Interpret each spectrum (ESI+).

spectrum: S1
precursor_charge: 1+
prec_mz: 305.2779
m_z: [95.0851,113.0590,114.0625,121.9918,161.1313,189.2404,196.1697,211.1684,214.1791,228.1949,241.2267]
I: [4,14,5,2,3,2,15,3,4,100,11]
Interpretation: Tentative formulas, best first: C16H37N2O3+ (62% of fragment height). The first would be C16H36N2O3 as [M+H]+. If C16H37N2O3+: peaks explained: 241.2267 C14H29N2O+, 228.1949 C13H26NO2+, 113.0590 C6H9O2+, 95.0851 C7H11+. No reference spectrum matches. RT = 512 s

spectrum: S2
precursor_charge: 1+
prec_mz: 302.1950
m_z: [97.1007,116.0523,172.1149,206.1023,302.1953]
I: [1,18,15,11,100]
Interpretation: Tentative composition C15H28NO5+. This scan alone may not settle the call. RT = 540 s

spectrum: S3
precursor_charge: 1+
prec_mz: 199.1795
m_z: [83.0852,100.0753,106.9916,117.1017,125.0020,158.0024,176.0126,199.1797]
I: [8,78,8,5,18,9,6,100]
assignment: ["C6H11+","C5H10NO+ loss of C6H13N",null,"C5H13N2O+ loss of C6H10",null,null,null,"precursor"]
Interpretation: Likely formula C11H22N2O ([M+H]+, ion C11H23N2O+). (p = 0.78). RT = 450 s

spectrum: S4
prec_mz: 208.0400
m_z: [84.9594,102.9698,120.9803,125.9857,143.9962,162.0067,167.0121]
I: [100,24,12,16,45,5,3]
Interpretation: Likely inorganic or metal-containing ion. (p = 0.80). RT = 438 s

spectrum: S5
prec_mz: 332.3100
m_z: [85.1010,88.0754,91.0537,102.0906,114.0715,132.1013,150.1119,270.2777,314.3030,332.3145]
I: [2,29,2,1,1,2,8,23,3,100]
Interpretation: Small ions: 132.1013 C6H14NO2+, 91.0537 C7H7+, 88.0754 C4H10NO+, 85.1010 C6H13+. No confident formula. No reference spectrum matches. RT = 552 s

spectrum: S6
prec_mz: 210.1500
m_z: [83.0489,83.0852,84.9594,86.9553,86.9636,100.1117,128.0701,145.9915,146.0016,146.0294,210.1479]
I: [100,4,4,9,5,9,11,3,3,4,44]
assignment: ["C5H7O+","C6H11+",null,null,null,"C6H14N+","C6H10NO2+ loss of C6H10",null,null,null,"precursor"]
Interpretation: Likely formula C12H19NO2 ([M+H]+, ion C12H20NO2+). (p = 0.84). RT = 500 s

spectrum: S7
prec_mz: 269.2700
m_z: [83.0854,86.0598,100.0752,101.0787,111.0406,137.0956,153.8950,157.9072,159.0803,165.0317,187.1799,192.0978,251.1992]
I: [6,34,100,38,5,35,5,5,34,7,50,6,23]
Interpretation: No confident formula. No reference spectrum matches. RT = 574 s

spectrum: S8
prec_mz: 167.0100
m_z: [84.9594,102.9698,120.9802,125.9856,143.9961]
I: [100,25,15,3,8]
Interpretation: Reads as calcium adduct ion (CaC3H8N2O2Na+). (p = 0.86). RT = 410 s

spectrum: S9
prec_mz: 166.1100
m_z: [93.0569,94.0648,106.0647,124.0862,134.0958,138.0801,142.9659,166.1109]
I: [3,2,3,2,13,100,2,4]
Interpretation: Neutral losses: C2H4 to 138.0801. Small ions: 134.0958 C9H12N+. No confident formula. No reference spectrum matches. RT = 411 s

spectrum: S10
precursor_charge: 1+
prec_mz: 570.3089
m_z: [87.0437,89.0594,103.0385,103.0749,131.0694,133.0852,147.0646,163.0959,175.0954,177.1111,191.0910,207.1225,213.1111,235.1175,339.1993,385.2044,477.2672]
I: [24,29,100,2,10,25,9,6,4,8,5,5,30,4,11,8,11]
assignment: ["C4H7O2+","C4H9O2+","C4H7O3+",null,"C6H11O3+","C6H13O3+","C6H11O4+","C7H15O4+","C8H15O4+","C8H17O4+","C8H15O5+","C9H19O5+","C11H17O4+","C10H19O6+","C15H31O8+","C16H33O10+","C23H41O10+ loss of C2H7NO3"]
Interpretation: Likely formula C25H44O13 ([M+NH4]+, ion C25H48NO13+). (p = 0.75). RT = 414 s

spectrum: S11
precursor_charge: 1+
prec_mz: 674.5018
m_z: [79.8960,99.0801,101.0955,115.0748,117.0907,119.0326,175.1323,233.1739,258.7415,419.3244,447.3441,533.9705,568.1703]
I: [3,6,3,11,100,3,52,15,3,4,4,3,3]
assignment: [null,"C6H11O+",null,"C6H11O2+","C6H13O2+",null,"C9H19O3+","C12H25O4+",null,null,null,null,null]
Interpretation: [M+NH4]+ of C33H68O12, probably PPG (11), CC(O)COC(C)COC(C)COC(C)COC(C)COC(C)COC(C)COC(C)COC(C)COC(C)COC(C)CO. Likely class: Organooxygen compounds. (p = 0.70). RT = 570 s.
Chance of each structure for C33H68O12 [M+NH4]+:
- PPG (11), CC(O)COC(C)COC(C)COC(C)COC(C)COC(C)COC(C)COC(C)COC(C)COC(C)COC(C)CO 0.70
- something else 0.30

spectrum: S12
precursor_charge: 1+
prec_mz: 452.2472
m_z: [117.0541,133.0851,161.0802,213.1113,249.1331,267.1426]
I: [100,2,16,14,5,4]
assignment: ["C5H9O3+",null,"C7H13O4+","C11H17O4+","C11H21O6+","C11H23O7+"]
Interpretation: Tentative composition C20H38NO10+. (p = 0.80). RT = 450 s

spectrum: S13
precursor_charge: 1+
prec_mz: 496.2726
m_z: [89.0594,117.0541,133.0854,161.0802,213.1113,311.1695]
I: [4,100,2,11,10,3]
assignment: [null,"C5H9O3+",null,"C7H13O4+","C11H17O4+",null]
Interpretation: Likely formula C22H38O11 ([M+NH4]+, ion C22H42NO11+). Likely class: Carboxylic acids and derivatives. (p = 0.73). RT = 454 s

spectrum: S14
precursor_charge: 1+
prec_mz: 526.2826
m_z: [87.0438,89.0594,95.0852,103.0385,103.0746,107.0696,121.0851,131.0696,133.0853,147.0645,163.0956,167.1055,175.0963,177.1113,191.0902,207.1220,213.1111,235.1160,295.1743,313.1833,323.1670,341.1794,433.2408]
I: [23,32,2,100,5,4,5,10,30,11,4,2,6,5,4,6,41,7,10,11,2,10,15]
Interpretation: Tentative formulas, best first: C23H44NO12+ (100% of fragment height). The first would be C23H40O12 as [M+NH4]+. If C23H44NO12+: assigned ions: 433.2408 C21H37O9+, 341.1794 C14H29O9+, 313.1833 C13H29O8+, 295.1743 C13H27O7+, 235.1160 C10H19O6+, 213.1111 C11H17O4+, 207.1220 C9H19O5+, 177.1113 C8H17O4+, 175.0963 C8H15O4+, 163.0956 C7H15O4+, 147.0645 C6H11O4+, 133.0853 C6H13O3+, 131.0696 C6H11O3+, 121.0851 C5H13O3+, 103.0746 C5H11O2+, 103.0385 C4H7O3+, 89.0594 C4H9O2+, 87.0438 C4H7O2+. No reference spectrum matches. RT = 408 s

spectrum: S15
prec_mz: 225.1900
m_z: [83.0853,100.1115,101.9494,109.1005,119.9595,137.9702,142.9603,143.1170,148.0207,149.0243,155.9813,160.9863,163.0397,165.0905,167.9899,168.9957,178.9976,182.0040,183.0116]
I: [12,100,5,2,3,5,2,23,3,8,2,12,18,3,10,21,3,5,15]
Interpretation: No confident formula. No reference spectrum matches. RT = 511 s

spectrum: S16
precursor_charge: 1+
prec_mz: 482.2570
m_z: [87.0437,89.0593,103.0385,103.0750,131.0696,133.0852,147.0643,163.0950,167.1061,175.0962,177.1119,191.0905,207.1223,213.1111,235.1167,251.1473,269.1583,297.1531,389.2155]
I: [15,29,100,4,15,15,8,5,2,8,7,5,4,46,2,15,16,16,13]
assignment: ["C4H7O2+","C4H9O2+","C4H7O3+",null,"C6H11O3+","C6H13O3+","C6H11O4+","C7H15O4+",null,"C8H15O4+","C8H17O4+","C8H15O5+","C9H19O5+","C11H17O4+",null,"C11H23O6+","C11H25O7+","C12H25O8+","C19H33O8+ loss of C2H7NO3"]
Interpretation: Likely formula C21H36O11 ([M+NH4]+, ion C21H40NO11+). (p = 0.86). RT = 401 s

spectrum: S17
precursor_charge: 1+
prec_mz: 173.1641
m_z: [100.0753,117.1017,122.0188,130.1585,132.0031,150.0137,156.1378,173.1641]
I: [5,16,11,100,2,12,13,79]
assignment: ["C5H10NO+ loss of C4H11N","C5H13N2O+ loss of C4H8",null,"C8H20N+ loss of HNCO",null,null,"C9H18NO+ loss of NH3","precursor"]
Interpretation: Tentatively 1,1-dibutylurea, CCCCN(CCCC)C(N)=O (C9H20N2O, [M+H]+). Likely class: Organic carbonic acids and derivatives. (p = 0.53). RT = 429 s.
Chance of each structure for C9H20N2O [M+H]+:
- 1,1-dibutylurea, CCCCN(CCCC)C(N)=O 0.53
- something else 0.47

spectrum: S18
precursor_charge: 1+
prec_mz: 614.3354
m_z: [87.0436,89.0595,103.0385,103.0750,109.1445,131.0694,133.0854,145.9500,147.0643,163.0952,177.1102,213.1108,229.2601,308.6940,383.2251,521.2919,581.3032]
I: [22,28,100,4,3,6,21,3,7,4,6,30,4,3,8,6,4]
assignment: ["C4H7O2+","C4H9O2+","C4H7O3+","C5H11O2+",null,"C6H11O3+","C6H13O3+",null,"C6H11O4+","C7H15O4+",null,"C11H17O4+",null,null,"C17H35O9+","C25H45O11+ loss of C2H7NO3",null]
Interpretation: Likely formula C27H48O14 ([M+NH4]+, ion C27H52NO14+). (p = 0.86). RT = 420 s

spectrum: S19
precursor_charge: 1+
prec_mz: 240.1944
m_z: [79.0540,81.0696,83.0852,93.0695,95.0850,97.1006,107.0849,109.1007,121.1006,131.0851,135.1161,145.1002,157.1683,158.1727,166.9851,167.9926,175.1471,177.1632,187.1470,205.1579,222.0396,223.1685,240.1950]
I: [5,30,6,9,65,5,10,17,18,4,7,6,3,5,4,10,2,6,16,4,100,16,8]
assignment: ["C6H7+","C6H9+","C6H11+","C7H9+","C7H11+","C7H13+","C8H11+","C8H13+","C9H13+","C10H11+","C10H15+","C11H13+ loss of C3H13NO2",null,null,null,null,null,"C13H21+ loss of CH5NO2","C14H19+ loss of 2 H2O + NH3","C14H21O+ loss of H2O + NH3",null,"C14H23O2+ loss of NH3","precursor"]
Interpretation: Ion formula C14H26NO2+; adduct and structure open. (p = 0.99). RT = 511 s

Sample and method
Source given for the study: environmental samples
Acquired on: Q Exactive
Study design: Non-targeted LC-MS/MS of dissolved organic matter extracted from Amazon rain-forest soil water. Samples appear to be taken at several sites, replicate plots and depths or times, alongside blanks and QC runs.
Run details: method: C18 reverse phase, positive mode, Q Exactive; material: soil dissolved organic matter; extract: solid phase extraction (PPL), methanol
Study: Soil DOM
